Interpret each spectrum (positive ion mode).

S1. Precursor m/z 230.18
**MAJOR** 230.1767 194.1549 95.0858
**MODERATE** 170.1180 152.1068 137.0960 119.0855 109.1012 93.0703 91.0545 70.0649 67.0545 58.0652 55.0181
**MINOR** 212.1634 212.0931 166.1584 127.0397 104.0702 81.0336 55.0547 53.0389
No annotation. tR 7.3 min.

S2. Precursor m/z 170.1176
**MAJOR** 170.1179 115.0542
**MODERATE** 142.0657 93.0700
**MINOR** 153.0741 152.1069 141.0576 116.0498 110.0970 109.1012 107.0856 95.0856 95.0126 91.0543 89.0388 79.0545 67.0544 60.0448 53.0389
Low-mass fragments fit 93.0700 C7H9+. tR 7.1 min.

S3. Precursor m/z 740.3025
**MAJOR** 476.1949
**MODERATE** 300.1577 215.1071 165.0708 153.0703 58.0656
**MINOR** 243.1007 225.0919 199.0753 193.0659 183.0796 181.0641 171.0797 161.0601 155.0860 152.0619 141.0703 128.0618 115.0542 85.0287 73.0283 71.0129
Low-mass fragments fit 153.0703 C12H9+, 58.0656 C3H8N+. tR 7.1 min.

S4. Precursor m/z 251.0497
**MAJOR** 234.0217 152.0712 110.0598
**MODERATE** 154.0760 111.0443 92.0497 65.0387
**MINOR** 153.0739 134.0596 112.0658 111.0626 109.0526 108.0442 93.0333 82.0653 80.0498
Low-mass fragments fit 111.0443 C6H7O2+, 110.0598 C6H8NO+, 92.0497 C6H6N+, 65.0387 C5H5+. tR 7.1 min.

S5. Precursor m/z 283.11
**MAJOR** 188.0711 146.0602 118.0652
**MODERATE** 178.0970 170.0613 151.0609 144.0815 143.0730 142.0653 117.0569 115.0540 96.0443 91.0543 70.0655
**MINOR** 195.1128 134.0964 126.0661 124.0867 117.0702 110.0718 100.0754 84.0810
Low-mass fragments fit 118.0652 C8H8N+, 115.0540 C9H7+, 96.0443 C5H6NO+, 91.0543 C7H7+, 70.0655 C4H8N+. Often a marker: 91.0543 (benzyl or tropylium); isomers are possible. tR 7.3 min.

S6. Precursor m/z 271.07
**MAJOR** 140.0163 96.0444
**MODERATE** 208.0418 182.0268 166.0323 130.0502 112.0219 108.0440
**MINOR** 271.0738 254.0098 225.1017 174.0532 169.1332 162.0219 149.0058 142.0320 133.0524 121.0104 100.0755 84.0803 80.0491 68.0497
Low-mass fragments fit 130.0502 C5H8NO3+, 108.0440 C6H6NO+, 96.0444 C5H6NO+. tR 7.3 min.

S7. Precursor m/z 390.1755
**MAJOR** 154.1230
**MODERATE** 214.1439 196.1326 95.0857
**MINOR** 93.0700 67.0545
Low-mass fragments fit 154.1230 C9H16NO+, 95.0857 C7H11+. tR 7.1 min.

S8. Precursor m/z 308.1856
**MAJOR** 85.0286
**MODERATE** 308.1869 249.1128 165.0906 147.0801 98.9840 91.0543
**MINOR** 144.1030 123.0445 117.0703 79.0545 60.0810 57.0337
Low-mass fragments fit 91.0543 C7H7+, 85.0286 C4H5O2+. Often a marker: 85.0286 (the acylcarnitine marker); isomers are possible. tR 7.1 min.

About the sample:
Species: Homo sapiens
MS platform: Q Exactive
Material: urine
Extract: chloroform/methanol/water (1:3:1)
Clinical group: resistant hypertension patients
Smoking: NonSmoker
Method: pHILIC, Q Exactive, positive mode MS/MS
Study: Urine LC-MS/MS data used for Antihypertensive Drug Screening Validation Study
